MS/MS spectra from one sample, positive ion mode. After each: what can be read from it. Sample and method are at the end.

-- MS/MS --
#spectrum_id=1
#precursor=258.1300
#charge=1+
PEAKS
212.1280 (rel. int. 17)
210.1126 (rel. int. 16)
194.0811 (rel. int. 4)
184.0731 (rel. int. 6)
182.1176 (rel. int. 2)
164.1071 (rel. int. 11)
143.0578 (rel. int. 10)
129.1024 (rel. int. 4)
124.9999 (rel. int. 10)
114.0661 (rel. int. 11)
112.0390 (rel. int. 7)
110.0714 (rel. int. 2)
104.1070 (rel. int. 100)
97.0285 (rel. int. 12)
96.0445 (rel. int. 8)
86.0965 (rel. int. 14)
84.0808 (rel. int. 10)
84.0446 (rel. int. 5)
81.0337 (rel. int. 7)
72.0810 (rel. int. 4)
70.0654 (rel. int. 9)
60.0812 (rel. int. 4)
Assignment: Fragments with one fitting formula: 104.1070 C5H14NO+, 86.0965 C5H12N+, 84.0808 C5H10N+, 70.0654 C4H8N+. Commonly read as 104.1070 (choline), though other structures fit. Formula: undetermined. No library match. Elutes at 0.4 min.

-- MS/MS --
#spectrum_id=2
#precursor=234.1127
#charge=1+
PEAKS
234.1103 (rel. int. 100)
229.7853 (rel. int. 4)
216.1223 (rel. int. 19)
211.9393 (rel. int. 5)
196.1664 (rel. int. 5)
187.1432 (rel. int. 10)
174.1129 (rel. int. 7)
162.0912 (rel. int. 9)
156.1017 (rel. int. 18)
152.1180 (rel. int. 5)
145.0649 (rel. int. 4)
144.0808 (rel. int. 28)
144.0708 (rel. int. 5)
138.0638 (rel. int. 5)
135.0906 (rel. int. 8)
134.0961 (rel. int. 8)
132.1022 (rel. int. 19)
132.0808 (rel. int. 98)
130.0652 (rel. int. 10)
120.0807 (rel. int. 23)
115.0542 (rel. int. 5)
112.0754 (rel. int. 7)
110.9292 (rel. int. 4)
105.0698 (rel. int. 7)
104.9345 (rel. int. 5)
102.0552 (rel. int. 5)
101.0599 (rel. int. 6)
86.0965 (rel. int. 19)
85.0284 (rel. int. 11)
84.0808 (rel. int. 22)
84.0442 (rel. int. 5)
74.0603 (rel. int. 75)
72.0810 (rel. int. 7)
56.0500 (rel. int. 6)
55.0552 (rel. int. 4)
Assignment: Ranked ion formulas (unconfirmed): C13H16NO3+, score 0.69. The first would be C13H15NO3 as [M+H]+. Assuming C13H16NO3+: fragments: 162.0912 C10H12NO+, 145.0649 C10H9O+, 144.0808 C10H10N+, 134.0961 C9H12N+, 132.0808 C9H10N+, 130.0652 C9H8N+, 120.0807 C8H10N+, 115.0542 C9H7+, 112.0754 C6H10NO+, 105.0698 C8H9+, 102.0552 C4H8NO2+, 101.0599 C5H9O2+, 86.0965 C5H12N+, 85.0284 C4H5O2+, 84.0808 C5H10N+, 84.0442 C4H6NO+, 74.0603 C3H8NO+, 72.0810 C4H10N+, 56.0500 C3H6N+. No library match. Elutes at 0.5 min.

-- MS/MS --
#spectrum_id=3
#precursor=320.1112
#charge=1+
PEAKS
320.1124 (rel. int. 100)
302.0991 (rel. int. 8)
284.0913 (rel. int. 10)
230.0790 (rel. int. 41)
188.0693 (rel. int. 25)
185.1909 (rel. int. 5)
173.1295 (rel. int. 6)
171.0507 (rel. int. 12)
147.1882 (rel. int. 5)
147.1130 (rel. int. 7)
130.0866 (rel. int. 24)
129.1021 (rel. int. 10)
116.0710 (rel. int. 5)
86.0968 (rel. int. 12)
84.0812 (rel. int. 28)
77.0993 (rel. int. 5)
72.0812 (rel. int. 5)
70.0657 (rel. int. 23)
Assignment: Neutral losses: 2 H2O to 284.0913, C5H8O4 to 188.0693. Fragments with one fitting formula: 147.1130 C6H15N2O2+, 130.0866 C6H12NO2+, 129.1021 C6H13N2O+, 116.0710 C5H10NO2+, 86.0968 C5H12N+, 84.0812 C5H10N+, 72.0812 C4H10N+, 70.0657 C4H8N+. Commonly read as 86.0968 (leucine or isoleucine immonium), 84.0812 (lysine or pipecolate immonium), 70.0657 (proline immonium), though other structures fit. Formula: undetermined. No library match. Elutes at 0.5 min.

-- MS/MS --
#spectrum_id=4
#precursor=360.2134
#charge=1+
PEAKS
185.1650 (rel. int. 44) "C10H21N2O+"
129.1018 (rel. int. 53) "C6H13N2O+"
99.0566 (rel. int. 7)
86.0965 (rel. int. 100) "C5H12N+"
84.0810 (rel. int. 46) "C5H10N+"
72.0810 (rel. int. 33) "C4H10N+"
70.0653 (rel. int. 7) "C4H8N+"
63.0675 (rel. int. 6)
Assignment: [M+H]+ of C16H29N3O6; a weak lead is Ile-Val-Glu, CCC(C)C(N)C(=O)NC(C(=O)NC(CCC(=O)O)C(=O)O)C(C)C or something close to it. (p = 0.51). Elutes at 0.6 min.

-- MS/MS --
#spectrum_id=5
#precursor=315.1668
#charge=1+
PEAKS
315.1636 (rel. int. 10) "C13H23N4O5+ precursor"
303.1328 (rel. int. 3)
297.1539 (rel. int. 4)
241.1804 (rel. int. 3)
220.1904 (rel. int. 2)
166.0611 (rel. int. 12) "C7H8N3O2+"
114.0662 (rel. int. 100) "C4H8N3O+"
103.9440 (rel. int. 2)
86.0966 (rel. int. 9) "C5H12N+"
84.9181 (rel. int. 2)
84.0809 (rel. int. 2)
72.0811 (rel. int. 2)
70.0652 (rel. int. 3)
Assignment: Likely formula C13H22N4O5 ([M+H]+, ion C13H23N4O5+). (p = 0.86). Elutes at 0.6 min.

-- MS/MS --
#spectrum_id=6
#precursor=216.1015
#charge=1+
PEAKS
216.1021 (rel. int. 13) "C13H14NO2+ precursor"
170.1543 (rel. int. 31)
157.0260 (rel. int. 65)
155.8483 (rel. int. 6)
121.0648 (rel. int. 100) "C8H9O+"
96.0444 (rel. int. 26) "C5H6NO+"
86.0963 (rel. int. 13)
84.0807 (rel. int. 6) "C5H10N+"
59.9685 (rel. int. 5)
52.0257 (rel. int. 6)
Assignment: Likely formula C13H13NO2 ([M+H]+, ion C13H14NO2+). (p = 0.77). Elutes at 0.9 min.

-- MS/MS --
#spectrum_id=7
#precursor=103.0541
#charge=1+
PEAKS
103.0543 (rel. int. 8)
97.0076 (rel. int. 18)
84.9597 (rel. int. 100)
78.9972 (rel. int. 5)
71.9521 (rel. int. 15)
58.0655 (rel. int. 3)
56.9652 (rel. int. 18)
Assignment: Tentative composition C8H7+. The call may need more than this one scan. Some main peaks are unassigned, so the spectrum may be mixed. Elutes at 1.3 min.

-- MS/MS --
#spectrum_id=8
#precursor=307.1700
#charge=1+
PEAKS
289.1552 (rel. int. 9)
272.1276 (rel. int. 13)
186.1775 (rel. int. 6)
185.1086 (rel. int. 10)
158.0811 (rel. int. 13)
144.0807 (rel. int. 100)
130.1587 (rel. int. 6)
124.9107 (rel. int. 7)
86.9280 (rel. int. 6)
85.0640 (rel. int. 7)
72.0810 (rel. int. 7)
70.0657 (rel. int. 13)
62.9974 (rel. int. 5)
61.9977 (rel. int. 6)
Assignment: Fragments with one fitting formula: 158.0811 C7H12NO3+, 144.0807 C10H10N+, 130.1587 C8H20N+, 72.0810 C4H10N+, 70.0657 C4H8N+. Formula: undetermined. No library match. Elutes at 2.3 min.

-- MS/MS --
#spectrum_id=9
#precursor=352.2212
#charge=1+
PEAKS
352.2204 (rel. int. 100) "C16H31N3NaO4+ precursor"
239.1369 (rel. int. 31) "C10H20N2NaO3+"
221.9336 (rel. int. 4)
214.1690 (rel. int. 4)
154.0845 (rel. int. 16) "C6H13NNaO2+"
138.0910 (rel. int. 5) "C8H12NO+"
86.0964 (rel. int. 6) "C5H12N+"
84.0808 (rel. int. 6) "C5H10N+"
72.9214 (rel. int. 3)
70.0654 (rel. int. 8) "C4H8N+"
66.9883 (rel. int. 3)
Assignment: Tentative composition C16H31N3NaO4+. (p = 0.73). Elutes at 2.6 min.

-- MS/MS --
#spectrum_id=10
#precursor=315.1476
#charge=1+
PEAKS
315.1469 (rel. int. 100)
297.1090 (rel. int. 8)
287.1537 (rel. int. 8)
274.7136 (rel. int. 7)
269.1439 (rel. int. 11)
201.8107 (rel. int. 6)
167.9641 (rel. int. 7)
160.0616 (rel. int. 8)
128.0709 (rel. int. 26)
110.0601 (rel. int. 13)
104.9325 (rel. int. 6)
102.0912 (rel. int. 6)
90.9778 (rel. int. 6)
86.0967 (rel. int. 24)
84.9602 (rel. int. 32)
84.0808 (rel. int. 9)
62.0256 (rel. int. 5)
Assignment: Neutral losses: CO to 287.1537. Fragments with one fitting formula: 128.0709 C6H10NO2+, 110.0601 C6H8NO+, 102.0912 C5H12NO+, 86.0967 C5H12N+, 84.0808 C5H10N+. Commonly read as 86.0967 (leucine or isoleucine immonium), 84.0808 (lysine or pipecolate immonium), though other structures fit. Formula: undetermined. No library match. Elutes at 2.7 min.

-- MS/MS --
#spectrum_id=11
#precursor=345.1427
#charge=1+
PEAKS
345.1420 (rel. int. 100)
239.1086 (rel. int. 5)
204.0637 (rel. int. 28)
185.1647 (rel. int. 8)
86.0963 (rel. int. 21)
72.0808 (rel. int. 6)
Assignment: Fragments with one fitting formula: 86.0963 C5H12N+, 72.0808 C4H10N+. Commonly read as 86.0963 (leucine or isoleucine immonium), though other structures fit. Formula: undetermined. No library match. Elutes at 2.8 min.

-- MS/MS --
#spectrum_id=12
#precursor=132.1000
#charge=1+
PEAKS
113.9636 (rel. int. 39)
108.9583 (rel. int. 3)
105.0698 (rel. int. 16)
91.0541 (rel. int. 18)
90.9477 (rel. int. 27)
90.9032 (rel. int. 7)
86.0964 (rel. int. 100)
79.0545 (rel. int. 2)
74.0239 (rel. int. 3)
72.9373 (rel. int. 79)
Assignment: Likely formula C6H13NO2 ([M+H]+, ion C6H14NO2+). Some main peaks are unassigned, so the spectrum may be mixed. Elutes at 3.1 min.

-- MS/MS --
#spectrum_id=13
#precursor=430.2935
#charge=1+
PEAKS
430.2956 (rel. int. 100) "C26H40NO4+ precursor"
347.4160 (rel. int. 5)
337.2514 (rel. int. 10) "C24H33O+"
199.1470 (rel. int. 5)
173.1327 (rel. int. 6) "C13H17+"
159.1165 (rel. int. 9) "C12H15+"
146.0270 (rel. int. 6)
143.0850 (rel. int. 6) "C11H11+"
95.0856 (rel. int. 6) "C7H11+"
76.0396 (rel. int. 26) "C2H6NO2+"
Assignment: [M+H-2H2O]+ of C26H43NO6, probably glycohyocholic acid, CC(CCC(=O)NCC(=O)O)C1CCC2C3C(O)C(O)C4CC(O)CCC4(C)C3CCC12C. Likely class: Steroids and steroid derivatives. A better scan would help confirm this. (p = 0.72). Elutes at 4.2 min.
Chance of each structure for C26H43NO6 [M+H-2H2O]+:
  glycohyocholic acid, CC(CCC(=O)NCC(=O)O)C1CCC2C3C(O)C(O)C4CC(O)CCC4(C)C3CCC12C (72%)
  other (28%)

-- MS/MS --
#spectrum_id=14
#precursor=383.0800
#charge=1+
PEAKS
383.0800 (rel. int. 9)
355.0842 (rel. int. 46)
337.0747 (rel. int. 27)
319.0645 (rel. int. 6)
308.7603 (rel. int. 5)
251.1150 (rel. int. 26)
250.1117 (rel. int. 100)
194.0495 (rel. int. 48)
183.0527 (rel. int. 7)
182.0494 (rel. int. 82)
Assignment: Neutral losses: CO to 355.0842, CH2O2 to 337.0747. Formula: undetermined. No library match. Elutes at 4.3 min.

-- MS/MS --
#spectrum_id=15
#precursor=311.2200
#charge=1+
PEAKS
275.2004 (rel. int. 100) "C18H27O2+"
261.1380 (rel. int. 26)
215.7634 (rel. int. 29)
183.1164 (rel. int. 28)
156.0760 (rel. int. 26)
156.0123 (rel. int. 35)
149.0952 (rel. int. 24) "C10H13O+"
145.1007 (rel. int. 35) "C11H13+"
95.0855 (rel. int. 26) "C7H11+"
94.0180 (rel. int. 25)
81.0701 (rel. int. 63) "C6H9+"
67.0547 (rel. int. 35) "C5H7+"
Assignment: Tentative composition C18H31O4+. A better scan would help confirm this. (p = 0.73). Elutes at 4.3 min.

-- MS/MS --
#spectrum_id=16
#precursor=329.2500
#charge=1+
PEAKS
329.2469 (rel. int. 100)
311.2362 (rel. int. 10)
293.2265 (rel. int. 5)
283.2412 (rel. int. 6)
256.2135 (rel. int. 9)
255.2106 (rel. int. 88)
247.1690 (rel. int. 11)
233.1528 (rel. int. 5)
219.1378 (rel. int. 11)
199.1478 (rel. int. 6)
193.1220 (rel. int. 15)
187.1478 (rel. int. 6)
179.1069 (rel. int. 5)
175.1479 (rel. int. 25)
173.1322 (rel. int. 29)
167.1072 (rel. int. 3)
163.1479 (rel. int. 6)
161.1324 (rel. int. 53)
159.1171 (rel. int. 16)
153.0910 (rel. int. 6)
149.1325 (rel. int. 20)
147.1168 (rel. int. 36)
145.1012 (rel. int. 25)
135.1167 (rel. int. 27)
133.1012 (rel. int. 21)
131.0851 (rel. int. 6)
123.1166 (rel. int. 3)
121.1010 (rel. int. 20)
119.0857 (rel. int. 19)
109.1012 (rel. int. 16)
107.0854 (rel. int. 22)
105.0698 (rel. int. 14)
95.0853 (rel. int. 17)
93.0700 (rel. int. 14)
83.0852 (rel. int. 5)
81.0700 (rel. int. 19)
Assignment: Fragments with one fitting formula: 121.1010 C9H13+, 119.0857 C9H11+, 109.1012 C8H13+, 107.0854 C8H11+, 105.0698 C8H9+, 95.0853 C7H11+, 93.0700 C7H9+, 83.0852 C6H11+, 81.0700 C6H9+. Formula: undetermined. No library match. Elutes at 4.6 min.

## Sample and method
Sample origin: Rattus
Instrument: Q Exactive
Study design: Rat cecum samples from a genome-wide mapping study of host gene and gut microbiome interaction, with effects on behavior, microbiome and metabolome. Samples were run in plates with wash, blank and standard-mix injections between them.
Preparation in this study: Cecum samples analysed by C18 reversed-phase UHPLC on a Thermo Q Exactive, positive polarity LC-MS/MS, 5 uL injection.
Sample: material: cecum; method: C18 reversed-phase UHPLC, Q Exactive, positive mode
Project: SEED - Rat Cecum
Tags: SEED, CMI, rat, cecum
Accession: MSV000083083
